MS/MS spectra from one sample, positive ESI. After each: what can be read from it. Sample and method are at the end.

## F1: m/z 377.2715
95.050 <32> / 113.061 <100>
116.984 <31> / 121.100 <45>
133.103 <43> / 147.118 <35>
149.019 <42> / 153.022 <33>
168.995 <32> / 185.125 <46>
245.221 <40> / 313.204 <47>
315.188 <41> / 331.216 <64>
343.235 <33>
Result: Tentative composition C23H37O4+. This scan alone may not settle the call. Retention 10.5 min.

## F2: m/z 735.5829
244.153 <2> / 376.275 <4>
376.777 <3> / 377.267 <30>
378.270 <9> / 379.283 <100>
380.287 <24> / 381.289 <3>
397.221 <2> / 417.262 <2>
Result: Tentative composition C42H80NaO8+. This scan alone may not settle the call. Estimated probability 0.76. Retention 10.6 min.

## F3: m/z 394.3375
81.069 <4> [C6H9+] / 86.094 <56>
87.100 <7> / 91.053 <4> [C7H7+]
93.069 <13> [C7H9+] / 95.085 <18> [C7H11+]
105.069 <11> [C8H9+] / 107.084 <18> [C8H11+]
109.100 <21> [C8H13+] / 119.085 <9> [C9H11+]
121.101 <16> [C9H13+] / 123.116 <7> [C9H15+]
132.102 <100> [C6H14NO2+] / 133.103 <23>
135.117 <9> [C10H15+] / 136.075 <4>
137.131 <3> / 147.116 <13> [C11H15+]
149.131 <6> [C11H17+] / 161.132 <11> [C12H17+]
175.149 <13> [C13H19+] / 189.163 <5> [C14H21+]
193.161 <4> / 245.228 <6> [C18H29+]
259.239 <3> / 263.238 <5> [C18H31O+]
343.281 <3> / 348.325 <3>
Result: A weak lead: FA 18:2 amide of leucine, C24H43NO3, [M+H]+. Estimated probability 0.64. Retention 10.8 min.

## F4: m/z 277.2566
79.056 <3> / 91.055 <7> [C7H7+]
95.048 <100> [C6H7O+] / 95.081 <3>
96.051 <13> / 97.054 <4>
105.069 <10> [C8H9+] / 109.065 <10> [C7H9O+]
117.067 <2> / 119.084 <5> [C9H11+]
121.101 <2> / 147.117 <2>
219.057 <3> / 275.235 <3>
Result: Tentative composition C19H33O+. Estimated probability 0.74. Retention 11.0 min.

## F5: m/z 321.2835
81.032 <11> [C5H5O+] / 81.066 <17>
91.054 <67> [C7H7+] / 93.069 <37> [C7H9+]
95.050 <14> [C6H7O+] / 95.084 <100> [C7H11+]
105.069 <37> [C8H9+] / 107.084 <49> [C8H11+]
109.099 <44> / 113.058 <33> [C6H9O2+]
117.069 <23> [C9H9+] / 119.086 <48> [C9H11+]
121.064 <23> [C8H9O+] / 121.099 <45>
123.081 <12> [C8H11O+] / 123.114 <16>
131.085 <40> [C10H11+] / 133.099 <40>
135.078 <12> / 135.117 <22> [C10H15+]
137.094 <12> / 145.100 <33> [C11H13+]
147.114 <29> / 149.134 <13>
159.117 <20> [C12H15+] / 161.131 <10> [C12H17+]
173.131 <11> [C13H17+] / 175.148 <13> [C13H19+]
Result: Tentative composition C21H37O2+. Estimated probability 0.80. Retention 11.0 min.

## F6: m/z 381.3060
91.052 <31> [C7H7+] / 93.069 <34> [C7H9+]
95.085 <55> [C7H11+] / 105.070 <52> [C8H9+]
107.084 <34> [C8H11+] / 109.100 <56> [C8H13+]
113.059 <32> [C6H9O2+] / 117.069 <19> [C9H9+]
119.084 <32> [C9H11+] / 121.100 <100> [C9H13+]
123.080 <19> [C8H11O+] / 123.117 <17> [C9H15+]
131.085 <53> [C10H11+] / 133.101 <50> [C10H13+]
135.080 <18> [C9H11O+] / 135.116 <58> [C10H15+]
145.101 <66> [C11H13+] / 147.115 <26> [C11H15+]
149.132 <21> [C11H17+] / 159.117 <55> [C12H15+]
161.133 <15> [C12H17+] / 173.132 <36> [C13H17+]
187.148 <23> [C14H19+] / 203.177 <16> [C15H23+]
247.242 <39> [C18H31+] / 285.259 <63> [C21H33+ loss of C2H8O4]
303.268 <32> [C21H35O+ loss of C2H6O3] / 321.279 <36> [C21H37O2+ loss of C2H4O2]
Result: C23H41O4+; most likely C23H40O4 as [M+H]+. No structure assigned. Estimated probability 0.70. Retention 11.0 min.

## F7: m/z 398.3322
93.069 <21> [C7H9+] / 95.086 <22> [C7H11+]
98.976 <17> / 105.067 <11>
107.084 <20> [C8H11+] / 109.101 <18> [C8H13+]
113.058 <18> / 116.984 <16>
119.084 <14> [C9H11+] / 121.100 <20> [C9H13+]
133.101 <23> [C10H13+] / 135.115 <20> [C10H15+]
145.100 <21> [C11H13+] / 147.118 <14> [C11H15+]
153.005 <12> / 159.116 <13> [C12H15+]
161.133 <14> [C12H17+] / 189.125 <14>
189.164 <14> [C14H21+] / 210.126 <21>
303.266 <23> [C21H35O+ loss of C2H9NO3] / 321.278 <83> [C21H37O2+ loss of C2H7NO2]
322.286 <11> / 335.227 <21>
359.227 <81> / 360.233 <17>
377.237 <100> / 378.242 <15>
Result: C23H44NO4+; most likely C23H40O4 as [M+NH4]+. No structure assigned. Estimated probability 0.88. Retention 11.1 min.
Ranked candidates for C23H40O4 [M+NH4]+: Persin, CCCCCC=CCC=CCCCCCCCC(=O)CC(O)COC(C)=O (17%); something else (83%)

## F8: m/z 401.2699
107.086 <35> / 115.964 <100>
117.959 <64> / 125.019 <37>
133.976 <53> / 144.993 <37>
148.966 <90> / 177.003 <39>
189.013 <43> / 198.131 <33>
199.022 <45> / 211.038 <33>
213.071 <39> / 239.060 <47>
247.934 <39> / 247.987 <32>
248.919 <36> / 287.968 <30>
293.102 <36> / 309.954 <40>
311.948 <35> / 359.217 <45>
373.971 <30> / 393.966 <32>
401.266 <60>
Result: Tentative composition C25H37O4+. This scan alone may not settle the call. Much of the strong signal is not assigned to this ion. Retention 11.1 min.

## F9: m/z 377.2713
95.048 <11> [C6H7O+] / 95.085 <2> [C7H11+]
96.051 <2> / 107.088 <5>
113.059 <27> [C6H9O2+] / 114.059 <2>
118.978 <2> / 121.100 <5> [C9H13+]
125.019 <7> / 135.113 <2>
170.018 <3> / 183.057 <2>
203.021 <2> / 205.020 <2>
229.040 <2> / 295.261 <12> [C19H35O2+ loss of C4H2O2]
339.226 <3> / 351.224 <2>
377.267 <100> [C23H37O4+ precursor]
Result: Tentative composition C23H37O4+. This scan alone may not settle the call. Estimated probability 0.73. Retention 11.1 min.

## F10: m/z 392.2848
95.084 <4> / 108.044 <17> [C6H6NO+]
109.100 <4> / 110.058 <5>
123.117 <2> / 136.039 <100> [C7H6NO2+]
137.041 <11> / 138.054 <3>
154.049 <11> [C7H8NO3+] / 164.034 <3>
206.080 <2> / 220.096 <3>
234.115 <4> / 239.234 <4> [C16H31O+]
240.244 <2> / 248.130 <3>
262.143 <2> / 348.291 <2>
374.271 <18> [C23H36NO3+ loss of H2O] / 375.273 <3>
392.279 <50> [C23H38NO4+ precursor]
Result: [M+H]+ of C23H37NO4; probably 5-(hexadecanoylamino)-2-hydroxybenzoic acid, CCCCCCCCCCCCCCCC(=O)Nc1ccc(O)c(C(=O)O)c1 or a near isomer. Estimated probability 0.75. Retention 11.2 min.
Ranked candidates for C23H37NO4 [M+H]+: 5-(hexadecanoylamino)-2-hydroxybenzoic acid, CCCCCCCCCCCCCCCC(=O)Nc1ccc(O)c(C(=O)O)c1 (75%); something else (25%)

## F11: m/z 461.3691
109.102 <3> / 121.101 <3>
135.118 <3> / 137.092 <4>
149.096 <100> [C10H13O+] / 150.098 <7>
163.112 <8> [C11H15O+] / 165.090 <92> [C10H13O2+]
166.094 <9> / 173.096 <5> [C12H13O+]
175.113 <5> [C12H15O+] / 176.078 <3>
177.091 <10> [C11H13O2+] / 179.110 <3>
189.125 <5> [C13H17O+] / 191.107 <11> [C12H15O2+]
201.128 <3> / 203.108 <6> [C13H15O2+]
204.110 <3> / 205.123 <13> [C13H17O2+]
217.120 <4> / 219.140 <10> [C14H19O2+]
231.136 <6> [C15H19O2+] / 233.150 <3>
345.280 <3> / 399.323 <4>
427.352 <13> / 428.354 <4>
Result: C29H49O4+; most likely C29H48O4 as [M+H]+. No structure assigned. Class: Prenol lipids. Estimated probability 0.80. Retention 11.3 min.
Ranked candidates for C29H48O4 [M+H]+: 13'-carboxy-alpha-tocopherol, Cc1c(C)c2c(c(C)c1O)CCC(C)(CCCC(C)CCCC(C)CCCC(C)C(=O)O)O2 (14%); Cc1c(C)c2c(c(C)c1O)CC1(OO1)C(C)(CCCC(C)CCCC(C)CCCC(C)C)O2 (8%); CCCC(Oc1c(C)c(C)c2c(c1C)CCC(C)(CCCC(C)CCCC(C)C)O2)C(=O)O (6%); something else (72%)

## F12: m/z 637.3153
147.116 <11> [C11H15+] / 189.163 <2>
239.048 <8> / 295.109 <3>
337.025 <48> / 338.026 <4>
393.086 <49> [C15H23O8P2+] / 394.089 <10>
469.117 <10> [C21H27O8P2+] / 470.121 <2>
525.180 <45> [C25H35O8P2+] / 526.184 <11>
527.187 <3> / 581.242 <100> [C29H43O8P2+ loss of C4H8]
582.246 <35> / 583.247 <7>
Result: Tentative composition C33H51O8P2+. Estimated probability 0.58. Retention 11.4 min.
Ranked candidates for C33H50O8P2 [M+H]+: CC(C)(C)c1ccc(OP2(=O)OCC3(CO2)COP(=O)(Oc2ccc(C(C)(C)C)cc2C(C)(C)C)OC3)c(C(C)(C)C)c1 (47%); something else (53%)

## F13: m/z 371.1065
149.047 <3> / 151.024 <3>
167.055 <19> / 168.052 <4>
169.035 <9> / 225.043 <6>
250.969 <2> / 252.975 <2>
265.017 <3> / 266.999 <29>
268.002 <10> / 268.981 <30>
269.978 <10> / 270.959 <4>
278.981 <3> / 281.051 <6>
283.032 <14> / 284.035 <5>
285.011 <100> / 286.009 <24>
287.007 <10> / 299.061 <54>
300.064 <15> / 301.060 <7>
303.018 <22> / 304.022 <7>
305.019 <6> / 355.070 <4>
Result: Likely siloxane background ion. Estimated probability 0.95. Retention 11.8 min.

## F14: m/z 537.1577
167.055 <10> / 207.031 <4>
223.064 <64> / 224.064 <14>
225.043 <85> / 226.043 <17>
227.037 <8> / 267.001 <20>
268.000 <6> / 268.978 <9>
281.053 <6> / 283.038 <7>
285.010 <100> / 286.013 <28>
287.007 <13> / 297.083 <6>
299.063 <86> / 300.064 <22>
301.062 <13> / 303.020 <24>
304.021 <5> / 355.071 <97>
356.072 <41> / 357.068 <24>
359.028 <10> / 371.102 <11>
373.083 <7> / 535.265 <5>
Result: Likely siloxane background ion. Estimated probability 0.95. Retention 11.8 min.

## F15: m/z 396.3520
81.067 <9> / 83.047 <9> [C5H7O+]
86.095 <95> [C5H12N+] / 93.067 <10>
95.082 <16> / 97.095 <9>
107.089 <5> / 109.097 <10>
121.100 <17> [C9H13+] / 122.107 <8>
132.100 <100> [C6H14NO2+] / 133.105 <17>
134.109 <5> / 135.114 <28>
149.136 <11> / 154.980 <6>
163.152 <6> / 173.011 <8>
185.008 <7> / 199.023 <5>
217.037 <5> / 247.247 <14>
265.251 <6> [C18H33O+] / 309.176 <5>
369.240 <5>
Result: Likely the lipid FA 18:1 amide of leucine (C24H45NO3, [M+H]+). Estimated probability 0.82. Retention 11.8 min.

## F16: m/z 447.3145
93.067 <4> / 95.084 <4>
105.059 <1> / 107.083 <3>
109.101 <4> [C8H13+] / 110.104 <2>
119.083 <2> / 121.102 <3> [C9H13+]
123.118 <3> [C9H15+] / 135.084 <1>
135.113 <3> / 136.039 <4>
147.117 <3> [C11H15+] / 149.095 <22>
149.131 <1> / 150.100 <2>
152.035 <2> / 165.093 <2>
175.149 <2> [C13H19+] / 177.164 <2> [C13H21+]
189.129 <1> [C13H17O+] / 205.193 <1>
327.262 <1> [C21H36NaO+] / 328.266 <1>
387.287 <14> [C23H40NaO3+ loss of C2H4O2] / 388.295 <3>
444.275 <2> / 447.309 <100> [C25H44NaO5+ precursor]
Result: Tentative composition C25H44NaO5+. Estimated probability 0.67. Retention 11.9 min.

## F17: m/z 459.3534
109.100 <2> / 137.095 <6> [C9H13O+]
149.095 <6> [C10H13O+] / 164.083 <5>
165.056 <2> / 165.090 <100> [C10H13O2+]
166.094 <10> / 175.112 <2>
177.091 <7> [C11H13O2+] / 189.089 <3>
191.107 <8> [C12H15O2+] / 201.124 <2>
203.108 <7> [C13H15O2+] / 203.146 <2>
205.122 <12> [C13H17O2+] / 206.123 <2>
215.139 <2> / 217.122 <4> [C14H17O2+]
219.135 <2> / 231.139 <3>
413.344 <3> / 414.349 <5>
Result: C29H47O4+; most likely C29H46O4 as [M+H]+. No structure assigned. Estimated probability 0.88. Retention 12.2 min.
Ranked candidates for C29H46O4 [M+H]+: CC(=CCCC(C)CCCC(C)CCCC1(C)CCc2c(C)c(O)c(C)c(C)c2O1)C(=O)O (in silico) (13%); Cc1c(C)c2c(c(C=O)c1O)CCC(C)(C(=O)CCC(C)CCCC(C)CCCC(C)C)O2 (10%); something else (77%)

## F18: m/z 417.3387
93.070 <5> [C7H9+] / 95.088 <4>
108.047 <5> / 130.999 <4>
136.037 <7> / 137.056 <6>
145.102 <9> [C11H13+] / 147.116 <12> [C11H15+]
149.136 <10> / 150.058 <4>
151.076 <15> [C9H11O2+] / 152.033 <5>
159.113 <11> / 161.131 <64> [C12H17+]
162.133 <15> / 163.113 <6> [C11H15O+]
165.097 <7> / 173.134 <5> [C13H17+]
174.991 <7> / 191.106 <6> [C12H15O2+]
199.156 <8> / 255.209 <73> [C19H27+]
256.211 <27> / 257.216 <7>
273.220 <100> [C19H29O+] / 274.230 <14>
335.193 <6> / 417.333 <6> [C27H45O3+ precursor]
Result: [M+H]+ of C27H44O3; a weak lead is Tigogenin, CC1CCC2(OC1)OC1CC3C4CCC5CC(O)CCC5(C)C4CCC3(C)C1C2C or something close to it. This scan alone may not settle the call. Estimated probability 0.66. Retention 12.2 min.
Ranked candidates for C27H44O3 [M+H]+: Tigogenin, CC1CCC2(OC1)OC1CC3C4CCC5CC(O)CCC5(C)C4CCC3(C)C1C2C (31%); CC1CCC2(OC1)OC1CC3C4CCC5CCC(O)CC5(C)C4CCC3(C)C1C2C (17%); CC1CCC2(OC1)OC1CC3C4CCC5CCCCC5(C)C4CC(O)C3(C)C1C2C (6%); CC1=C(CCC(C)CO)OC2CC3C4CCC5CC(O)CCC5(C)C4CCC3(C)C12 (4%); something else (42%)

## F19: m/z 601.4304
119.085 <9> [C9H11+] / 121.100 <10> [C9H13+]
145.100 <14> [C11H13+] / 147.079 <13> [C10H11O+]
151.074 <11> [C9H11O2+] / 157.101 <14> [C12H13+]
159.117 <15> [C12H15+] / 163.110 <13> [C11H15O+]
165.091 <60> [C10H13O2+] / 166.094 <8>
171.116 <8> [C13H15+] / 181.122 <15> [C11H17O2+]
183.116 <9> [C14H15+] / 185.132 <8> [C14H17+]
203.143 <30> [C14H19O+] / 207.138 <11> [C13H19O2+]
221.153 <100> [C14H21O2+] / 222.156 <15>
234.162 <8> / 247.168 <14> [C16H23O2+]
287.199 <12> [C19H27O2+] / 299.201 <12> [C20H27O2+]
313.214 <10> [C21H29O2+] / 325.216 <10> [C22H29O2+]
340.239 <27> / 352.239 <16>
427.286 <8> [C27H39O4+] / 440.291 <16>
Result: Tentative composition C40H57O4+. Estimated probability 0.79. Retention 12.3 min.

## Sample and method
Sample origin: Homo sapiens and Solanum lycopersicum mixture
Instrument: maXis
Study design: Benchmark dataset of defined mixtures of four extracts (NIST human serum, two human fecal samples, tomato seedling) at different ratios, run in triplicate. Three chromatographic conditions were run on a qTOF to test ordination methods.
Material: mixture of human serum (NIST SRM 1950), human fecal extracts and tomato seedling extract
Serum percent: 0
Extract: 70/30 methanol/water, SPE Oasis HLB
Title: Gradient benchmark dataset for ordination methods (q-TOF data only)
Tags: Non targeted LC-MS/MS, metabolomics, Benchmarking dataset, Gradient benchmarking dataset, Pyramid benchmarking dataset
Repository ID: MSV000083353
